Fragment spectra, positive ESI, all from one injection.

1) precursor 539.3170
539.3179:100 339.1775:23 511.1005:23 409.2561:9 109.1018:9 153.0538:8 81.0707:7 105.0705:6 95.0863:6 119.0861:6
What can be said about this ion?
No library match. No confident formula. Fragments with one fitting formula: 119.0861 C9H11+, 109.1018 C8H13+, 105.0705 C8H9+. tR 11.8 min.

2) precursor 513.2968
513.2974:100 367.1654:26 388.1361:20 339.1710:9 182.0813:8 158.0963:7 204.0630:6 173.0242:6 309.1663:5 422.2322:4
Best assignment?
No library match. No confident formula. Fragments with one fitting formula: 158.0963 C11H12N+. tR 11.9 min.

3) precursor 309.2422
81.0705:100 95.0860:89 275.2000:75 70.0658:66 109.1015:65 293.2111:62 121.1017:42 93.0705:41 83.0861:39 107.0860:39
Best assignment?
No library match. No confident formula. Fragments with one fitting formula: 121.1017 C9H13+, 109.1015 C8H13+, 107.0860 C8H11+, 95.0860 C7H11+, 93.0705 C7H9+, 83.0861 C6H11+, 81.0705 C6H9+. tR 12.1 min.

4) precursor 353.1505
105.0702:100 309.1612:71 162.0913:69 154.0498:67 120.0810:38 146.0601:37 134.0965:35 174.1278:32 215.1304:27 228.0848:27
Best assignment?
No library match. Formula candidates: C20H21N2O4+ (91% of fragment height). Precursor loses CO2 to 309.1612. Fragments with one fitting formula: 174.1278 C12H16N+, 154.0498 C7H8NO3+, 134.0965 C9H12N+, 120.0810 C8H10N+, 105.0702 C8H9+. Possible markers: 120.0810 (phenylalanine immonium). tR 11.8 min.

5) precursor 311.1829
311.1830:100[C15H28NaO5+ (precursor)] 223.1304:13[C11H20NaO3+ loss of C4H8O2] 293.2112:12 95.0860:11[C7H11+] 81.0705:10[C6H9+] 109.1016:9[C8H13+] 105.0703:7[C8H9+] 83.0861:6[C6H11+] 93.0704:6[C7H9+] 275.2003:5
Best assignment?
Tentative composition C15H28NaO5+. Another ion of the same compound would help confirm this. tR 11.6 min.

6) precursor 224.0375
120.0446:100[C7H6NO+] 224.0374:97[C10H10NO3S+ (precursor)] 178.0320:60[C9H8NOS+ loss of CH2O2] 86.9904:8[C3H3OS+] 105.0008:6[C3H5O2S+]
Identity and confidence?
Likely Dihydroaeruginoic acid, O=C(O)C1CSC(c2ccccc2O)=N1 or a close isomer (C10H9NO3S, [M+H]+). tR 11.7 min.
Ranked candidates for C10H9NO3S [M+H]+: Dihydroaeruginoic acid, O=C(O)C1CSC(c2ccccc2O)=N1: 0.46; something else: 0.54

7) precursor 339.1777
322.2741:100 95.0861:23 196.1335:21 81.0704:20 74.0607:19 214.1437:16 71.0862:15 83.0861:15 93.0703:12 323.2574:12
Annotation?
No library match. No confident formula. Fragments with one fitting formula: 95.0861 C7H11+, 93.0703 C7H9+, 83.0861 C6H11+, 81.0704 C6H9+, 74.0607 C3H8NO+. tR 12.0 min.

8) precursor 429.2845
109.1016:100[C8H13+] 133.1013:56[C10H13+] 151.1118:54[C10H15O+] 127.1119:32[C8H15O+] 81.0705:31[C6H9+] 107.0859:24[C8H11+] 123.1170:23[C9H15+] 105.0703:21[C8H9+] 183.1381:17[C11H19O2+] 91.0547:13[C7H7+]
Which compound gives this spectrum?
Ion C23H41O7+, likely [M+H]+ of C23H40O7; structure open. tR 12.0 min.
Ranked candidates for C23H40O7 [M+H]+: CCCCCC(CC(O)CC(=O)OC(CC=CC(=O)OC)CCCCC)OC(C)=O (in silico): 0.06; CCCCCC1CC(OC)CC(=O)OC(CCCCC)CC(OC(C)=O)CC(=O)O1 (in silico): 0.04; something else: 0.90

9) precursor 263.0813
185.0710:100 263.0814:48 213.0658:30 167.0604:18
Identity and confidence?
Ion formula C16H11N2O2+; adduct and structure open. tR 12.0 min.

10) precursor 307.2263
95.0860:100[C7H11+] 277.2163:88[C18H29O2+ loss of CH2O] 93.0703:78[C7H9+] 81.0705:74[C6H9+] 107.0859:53[C8H11+] 291.1953:51[C18H27O3+ loss of CH4] 105.0703:49[C8H9+] 121.1013:47[C9H13+] 109.1015:45[C8H13+] 79.0548:45[C6H7+]
Best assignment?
A weak lead: MG 16:3, C19H32O4, [M+H-H2O]+. tR 11.6 min.

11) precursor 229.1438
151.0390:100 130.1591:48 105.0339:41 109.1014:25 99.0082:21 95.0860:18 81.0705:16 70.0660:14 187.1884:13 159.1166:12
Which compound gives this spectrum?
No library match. No confident formula. Fragments with one fitting formula: 109.1014 C8H13+, 99.0082 C4H3O3+, 95.0860 C7H11+, 81.0705 C6H9+. tR 11.9 min.

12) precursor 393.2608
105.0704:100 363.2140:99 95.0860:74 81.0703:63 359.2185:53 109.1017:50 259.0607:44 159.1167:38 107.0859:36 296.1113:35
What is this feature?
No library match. No confident formula. Fragments with one fitting formula: 159.1167 C12H15+, 109.1017 C8H13+, 107.0859 C8H11+, 105.0704 C8H9+, 95.0860 C7H11+, 81.0703 C6H9+. tR 11.7 min.

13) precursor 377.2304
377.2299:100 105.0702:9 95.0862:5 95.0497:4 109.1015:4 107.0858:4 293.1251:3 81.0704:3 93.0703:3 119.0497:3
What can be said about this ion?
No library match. No confident formula. Fragments with one fitting formula: 109.1015 C8H13+, 107.0858 C8H11+, 105.0702 C8H9+, 95.0862 C7H11+, 95.0497 C6H7O+, 93.0703 C7H9+, 81.0704 C6H9+. tR 12.1 min.

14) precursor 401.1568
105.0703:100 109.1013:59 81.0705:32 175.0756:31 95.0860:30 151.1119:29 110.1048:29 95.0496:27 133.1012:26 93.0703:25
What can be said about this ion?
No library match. No confident formula. Fragments with one fitting formula: 151.1119 C10H15O+, 133.1012 C10H13+, 109.1013 C8H13+, 105.0703 C8H9+, 95.0860 C7H11+, 95.0496 C6H7O+, 93.0703 C7H9+, 81.0705 C6H9+. tR 11.8 min.

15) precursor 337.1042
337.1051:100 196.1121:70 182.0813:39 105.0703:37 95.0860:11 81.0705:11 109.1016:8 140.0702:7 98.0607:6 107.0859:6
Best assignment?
Tentative composition C18H18NaO5+. tR 11.6 min.

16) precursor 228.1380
173.0792:100 145.0845:68 109.1015:45[C8H13+] 144.0809:42[C10H10N+ loss of C5H8O] 150.1154:42 70.0658:34[C4H8N+] 183.0310:32 181.0796:31 172.0757:30[C11H10NO+ loss of C4H8] 95.0860:29[C7H11+]
What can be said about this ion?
Tentative composition C15H18NO+. The call may need more than this one scan. tR 11.5 min.

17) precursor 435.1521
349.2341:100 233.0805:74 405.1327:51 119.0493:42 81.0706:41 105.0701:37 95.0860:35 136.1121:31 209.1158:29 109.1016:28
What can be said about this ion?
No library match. No confident formula. Fragments with one fitting formula: 136.1121 C9H14N+, 109.1016 C8H13+, 105.0701 C8H9+, 95.0860 C7H11+. tR 11.7 min.

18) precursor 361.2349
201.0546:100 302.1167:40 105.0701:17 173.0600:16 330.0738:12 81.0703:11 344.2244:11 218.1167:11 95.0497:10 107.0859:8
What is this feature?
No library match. No confident formula. Fragments with one fitting formula: 107.0859 C8H11+, 105.0701 C8H9+, 95.0497 C6H7O+, 81.0703 C6H9+. tR 11.7 min.

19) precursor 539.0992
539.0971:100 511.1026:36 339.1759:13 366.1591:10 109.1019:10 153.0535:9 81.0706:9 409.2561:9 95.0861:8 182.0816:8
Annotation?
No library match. No confident formula. Fragments with one fitting formula: 109.1019 C8H13+, 95.0861 C7H11+. tR 12.0 min.

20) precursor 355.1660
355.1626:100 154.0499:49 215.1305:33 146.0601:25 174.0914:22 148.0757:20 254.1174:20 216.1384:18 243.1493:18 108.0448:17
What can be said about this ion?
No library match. Formula candidates: C20H23N2O4+ (91% of fragment height). Under C20H23N2O4+: fragment formulas: 254.1174 C16H16NO2+, 243.1493 C15H19N2O+, 216.1384 C14H18NO+, 174.0914 C11H12NO+, 154.0499 C7H8NO3+, 148.0757 C9H10NO+, 146.0601 C9H8NO+, 108.0448 C6H6NO+. tR 11.7 min.

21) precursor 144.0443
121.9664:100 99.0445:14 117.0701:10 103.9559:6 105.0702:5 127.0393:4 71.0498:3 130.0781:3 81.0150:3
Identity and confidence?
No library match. No confident formula. tR 11.9 min.

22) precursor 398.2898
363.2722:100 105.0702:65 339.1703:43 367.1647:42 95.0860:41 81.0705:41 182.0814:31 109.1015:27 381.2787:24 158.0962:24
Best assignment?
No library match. No confident formula. Fragments with one fitting formula: 158.0962 C11H12N+, 109.1015 C8H13+, 105.0702 C8H9+, 95.0860 C7H11+, 81.0705 C6H9+. tR 11.9 min.

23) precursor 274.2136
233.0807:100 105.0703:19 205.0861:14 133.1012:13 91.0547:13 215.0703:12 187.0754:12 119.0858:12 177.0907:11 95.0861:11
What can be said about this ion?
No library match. No confident formula. Fragments with one fitting formula: 95.0861 C7H11+. tR 12.0 min.

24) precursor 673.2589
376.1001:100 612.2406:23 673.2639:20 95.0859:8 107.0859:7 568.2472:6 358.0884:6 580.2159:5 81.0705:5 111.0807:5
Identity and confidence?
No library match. No confident formula. Fragments with one fitting formula: 107.0859 C8H11+, 95.0859 C7H11+, 81.0705 C6H9+. tR 11.8 min.

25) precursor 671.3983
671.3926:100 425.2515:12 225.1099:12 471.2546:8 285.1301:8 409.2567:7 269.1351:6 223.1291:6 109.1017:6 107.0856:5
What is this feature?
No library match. No confident formula. Fragments with one fitting formula: 109.1017 C8H13+, 107.0856 C8H11+. tR 11.7 min.

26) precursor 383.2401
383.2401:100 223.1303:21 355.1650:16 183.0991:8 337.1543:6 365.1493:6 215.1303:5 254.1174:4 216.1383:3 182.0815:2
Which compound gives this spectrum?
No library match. No confident formula. tR 11.9 min.

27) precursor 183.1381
118.9676:100 109.1015:81[C8H13+ loss of C3H6O2] 113.9639:69 81.0705:64[C6H9+] 131.9743:42 111.0443:34[C6H7O2+ loss of C5H12] 83.0497:32[C5H7O+] 123.1170:31[C9H15+ loss of C2H4O2] 133.1013:29[C10H13+ loss of CH6O2] 141.9834:26
Identity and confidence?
Ion C11H19O2+, likely [M+H]+ of C11H18O2; structure open. tR 11.9 min.

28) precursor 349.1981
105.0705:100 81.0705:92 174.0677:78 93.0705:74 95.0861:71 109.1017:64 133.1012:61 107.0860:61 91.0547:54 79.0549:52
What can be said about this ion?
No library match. No confident formula. Fragments with one fitting formula: 133.1012 C10H13+, 109.1017 C8H13+, 107.0860 C8H11+, 105.0705 C8H9+, 95.0861 C7H11+, 93.0705 C7H9+, 91.0547 C7H7+, 81.0705 C6H9+. Possible markers: 91.0547 (benzyl or tropylium). tR 11.7 min.

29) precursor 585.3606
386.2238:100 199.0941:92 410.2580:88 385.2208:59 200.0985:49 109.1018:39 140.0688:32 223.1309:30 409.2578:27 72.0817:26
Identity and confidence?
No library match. No confident formula. Fragments with one fitting formula: 109.1018 C8H13+. tR 12.0 min.

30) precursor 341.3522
341.3524:100[C21H45N2O+ (precursor)] 130.1591:29[C8H20N+] 186.2216:23[C12H28N+] 323.2772:22 71.0862:17[C5H11+] 100.0397:7 85.1017:5[C6H13+] 83.0861:3[C6H11+] 97.1015:2[C7H13+] 241.2717:2
Best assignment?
Tentatively 1-dodecyl-3-octylurea, CCCCCCCCCCCCNC(=O)NCCCCCCCC or a related isomer (C21H44N2O, [M+H]+). Class: Organic carbonic acids and derivatives. tR 11.6 min.
Ranked candidates for C21H44N2O [M+H]+: 1-dodecyl-3-octylurea, CCCCCCCCCCCCNC(=O)NCCCCCCCC: 0.68; 1-dodecyl-3-(2,2,3,3-tetramethylbutyl)urea, CCCCCCCCCCCCNC(=O)NCC(C)(C)C(C)(C)C: 0.04; something else: 0.28

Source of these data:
Mass spectrometer: Q Exactive
Study design: Streptomyces scabiei 87.22 was grown on three media (modified MYM, YMS and OBA) and extracted with ethyl acetate. Medium-only controls were run alongside cultures to separate strain metabolites from medium background.
Extract: ethyl acetate
Run type: medium control
Medium: modified YMS agar
Dataset: Streptomyces scabiei 87.22 MYMm/YMSm/OBA positive and negative ionization mode
